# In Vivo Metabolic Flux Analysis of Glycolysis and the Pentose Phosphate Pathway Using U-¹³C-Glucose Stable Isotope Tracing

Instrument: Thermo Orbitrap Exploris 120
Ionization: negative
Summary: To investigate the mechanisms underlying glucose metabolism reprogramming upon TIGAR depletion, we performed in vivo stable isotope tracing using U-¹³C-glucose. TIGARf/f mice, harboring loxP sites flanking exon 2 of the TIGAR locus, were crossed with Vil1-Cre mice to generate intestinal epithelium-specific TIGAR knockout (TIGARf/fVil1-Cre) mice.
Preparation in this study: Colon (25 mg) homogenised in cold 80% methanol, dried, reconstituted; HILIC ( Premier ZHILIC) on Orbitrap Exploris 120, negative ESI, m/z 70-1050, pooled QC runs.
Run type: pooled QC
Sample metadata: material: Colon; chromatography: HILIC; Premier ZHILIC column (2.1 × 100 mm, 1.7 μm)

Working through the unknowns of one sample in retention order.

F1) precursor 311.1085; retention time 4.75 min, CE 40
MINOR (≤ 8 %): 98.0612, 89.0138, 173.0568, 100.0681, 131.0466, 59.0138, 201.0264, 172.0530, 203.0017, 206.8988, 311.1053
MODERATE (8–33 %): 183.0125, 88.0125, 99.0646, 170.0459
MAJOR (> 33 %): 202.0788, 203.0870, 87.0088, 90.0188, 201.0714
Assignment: Low-mass fragments fit 173.0568 C6H9N2O4-, 170.0459 C7H8NO4-, 98.0612 C5H8NO-, 87.0088 C3H3O3-. Candidate ion formulas, none certain: C19H16FO3- (50% of fragment height). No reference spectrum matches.

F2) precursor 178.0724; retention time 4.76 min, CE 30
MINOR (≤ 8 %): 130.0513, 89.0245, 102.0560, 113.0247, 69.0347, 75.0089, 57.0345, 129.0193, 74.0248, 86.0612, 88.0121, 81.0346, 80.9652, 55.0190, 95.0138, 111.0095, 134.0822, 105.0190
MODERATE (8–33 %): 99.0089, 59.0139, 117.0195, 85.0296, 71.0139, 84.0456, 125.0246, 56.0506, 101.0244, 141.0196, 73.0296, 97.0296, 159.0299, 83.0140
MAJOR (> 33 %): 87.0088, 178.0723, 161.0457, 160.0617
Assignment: Neutral losses: NH3 to 161.0457, H2O to 160.0617, C3H9NO2 to 87.0088. Low-mass fragments fit 161.0457 C6H9O5-, 160.0617 C6H10NO4-, 130.0513 C5H8NO3-, 117.0195 C4H5O4-, 102.0560 C4H8NO2-, 101.0244 C4H5O3-, 89.0245 C3H5O3-, 87.0088 C3H3O3-, 85.0296 C4H5O2-, 84.0456 C4H6NO-, 75.0089 C2H3O3-, 73.0296 C3H5O2-, 71.0139 C3H3O2-, 69.0347 C4H5O-, 59.0139 C2H3O2-, 56.0506 C3H6N-. No formula scored well. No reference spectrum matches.

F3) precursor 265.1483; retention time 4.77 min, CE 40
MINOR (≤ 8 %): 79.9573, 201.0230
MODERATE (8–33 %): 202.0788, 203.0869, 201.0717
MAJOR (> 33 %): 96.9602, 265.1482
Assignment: [M-H]- of C12H26O4S; probably Dodecyl sulfate, CCCCCCCCCCCCOS(=O)(=O)O or a near isomer. Likely class: Organic sulfuric acids and derivatives.
Candidates for C12H26O4S [M-H]-, with the chance of each: Dodecyl sulfate, CCCCCCCCCCCCOS(=O)(=O)O: 0.84; other: 0.16
Assigned peaks: 96.9602 = HO4S-; 265.1482 = precursor

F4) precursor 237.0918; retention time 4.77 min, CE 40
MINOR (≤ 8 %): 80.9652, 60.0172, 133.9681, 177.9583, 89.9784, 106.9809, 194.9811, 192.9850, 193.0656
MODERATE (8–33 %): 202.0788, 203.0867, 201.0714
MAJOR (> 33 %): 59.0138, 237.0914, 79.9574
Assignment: Low-mass fragments fit 59.0138 C2H3O2-. Candidate ion formulas, none certain: C8H17N2O4S- (77% of fragment height). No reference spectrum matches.

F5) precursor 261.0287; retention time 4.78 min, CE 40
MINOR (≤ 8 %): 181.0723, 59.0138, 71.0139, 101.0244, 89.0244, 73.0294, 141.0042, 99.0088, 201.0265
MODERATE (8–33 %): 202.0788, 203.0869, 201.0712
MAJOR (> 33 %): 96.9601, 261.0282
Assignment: Tentative composition C6H13O9S-.
Assigned peaks: 59.0138 = C2H3O2-; 96.9601 = HO4S-; 181.0723 = C6H13O6- loss of SO3; 261.0282 = precursor

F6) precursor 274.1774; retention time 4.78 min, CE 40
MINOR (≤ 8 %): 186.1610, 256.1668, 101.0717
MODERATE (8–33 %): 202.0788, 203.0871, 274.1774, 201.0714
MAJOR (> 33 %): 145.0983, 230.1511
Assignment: Candidate ion formulas, none certain: C12H24N3O4- (63% of fragment height). If right, neutral C12H25N3O4, [M-H]-. Under C12H24N3O4-: assigned ions: 230.1511 C10H20N3O3-, 186.1610 C9H20N3O-, 145.0983 C6H13N2O2-. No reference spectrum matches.

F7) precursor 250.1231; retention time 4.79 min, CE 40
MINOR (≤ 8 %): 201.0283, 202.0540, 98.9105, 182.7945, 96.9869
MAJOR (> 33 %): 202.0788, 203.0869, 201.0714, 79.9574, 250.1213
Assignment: Candidate ion formulas, none certain: C17H16NO- (63% of fragment height). If right, neutral C17H17NO, [M-H]-. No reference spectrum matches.

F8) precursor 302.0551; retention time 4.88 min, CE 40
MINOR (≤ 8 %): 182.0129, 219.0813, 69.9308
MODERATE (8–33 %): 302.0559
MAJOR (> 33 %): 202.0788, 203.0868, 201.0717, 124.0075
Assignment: Candidate ion formulas, none certain: C17H11ClF2N- (68% of fragment height). If right, neutral C17H12ClF2N, [M-H]-. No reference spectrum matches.

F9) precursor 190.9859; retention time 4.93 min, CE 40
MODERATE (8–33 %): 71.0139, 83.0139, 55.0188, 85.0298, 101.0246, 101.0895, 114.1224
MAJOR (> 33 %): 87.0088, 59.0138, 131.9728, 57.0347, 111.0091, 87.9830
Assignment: Low-mass fragments fit 111.0091 C5H3O3-, 87.0088 C3H3O3-, 83.0139 C4H3O2-, 71.0139 C3H3O2-, 59.0138 C2H3O2-, 55.0188 C3H3O-. No formula scored well. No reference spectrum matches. The spectrum may be mixed.

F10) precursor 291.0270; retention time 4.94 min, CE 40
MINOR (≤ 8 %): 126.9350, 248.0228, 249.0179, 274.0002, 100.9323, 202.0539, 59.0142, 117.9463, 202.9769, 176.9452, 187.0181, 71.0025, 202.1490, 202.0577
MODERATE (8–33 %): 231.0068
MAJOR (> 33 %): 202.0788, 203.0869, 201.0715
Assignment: Tentative composition C7H10F3N2O5S-. This ion alone may not settle the call. Some main peaks are unassigned, so the spectrum may be mixed.

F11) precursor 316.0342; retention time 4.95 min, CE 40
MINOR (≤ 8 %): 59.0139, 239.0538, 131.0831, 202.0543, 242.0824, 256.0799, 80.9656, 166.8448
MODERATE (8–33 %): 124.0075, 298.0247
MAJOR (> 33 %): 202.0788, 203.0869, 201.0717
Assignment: Neutral losses: H2O to 298.0247. Candidate ion formulas, none certain: C16H15BrNO- (45% of fragment height). If right, neutral C16H16BrNO, [M-H]-. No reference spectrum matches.

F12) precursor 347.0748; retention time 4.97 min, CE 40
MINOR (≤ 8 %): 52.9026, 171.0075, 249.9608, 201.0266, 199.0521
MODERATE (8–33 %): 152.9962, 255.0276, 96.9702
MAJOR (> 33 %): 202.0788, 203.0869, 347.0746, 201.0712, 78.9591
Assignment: Candidate ion formulas, none certain: C21H15O3S- (55% of fragment height). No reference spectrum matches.

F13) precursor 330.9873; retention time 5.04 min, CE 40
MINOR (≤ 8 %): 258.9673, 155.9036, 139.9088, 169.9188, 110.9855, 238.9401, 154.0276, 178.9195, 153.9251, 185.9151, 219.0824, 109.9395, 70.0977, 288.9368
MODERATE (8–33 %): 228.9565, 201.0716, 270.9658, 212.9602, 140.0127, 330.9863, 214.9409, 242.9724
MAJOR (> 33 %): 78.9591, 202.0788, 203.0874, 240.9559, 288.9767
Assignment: Reads as inorganic or metal-containing ion.

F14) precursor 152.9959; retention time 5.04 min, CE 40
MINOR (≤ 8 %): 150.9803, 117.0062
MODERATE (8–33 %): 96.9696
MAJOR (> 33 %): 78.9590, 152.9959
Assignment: Reads as inorganic or metal-containing ion.

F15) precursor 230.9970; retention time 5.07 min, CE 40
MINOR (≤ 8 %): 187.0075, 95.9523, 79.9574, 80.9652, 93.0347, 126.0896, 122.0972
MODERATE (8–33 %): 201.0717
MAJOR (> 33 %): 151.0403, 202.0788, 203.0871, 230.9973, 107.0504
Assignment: Neutral losses: SO3 to 151.0403. Low-mass fragments fit 107.0504 C7H7O-. No formula scored well. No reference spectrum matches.

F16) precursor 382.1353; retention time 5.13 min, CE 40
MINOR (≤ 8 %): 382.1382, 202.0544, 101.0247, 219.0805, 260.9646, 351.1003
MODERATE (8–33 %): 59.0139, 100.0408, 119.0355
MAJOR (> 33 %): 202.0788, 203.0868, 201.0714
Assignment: Low-mass fragments fit 119.0355 C4H7O4-, 100.0408 C4H6NO2-, 59.0139 C2H3O2-. No formula scored well. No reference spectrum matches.
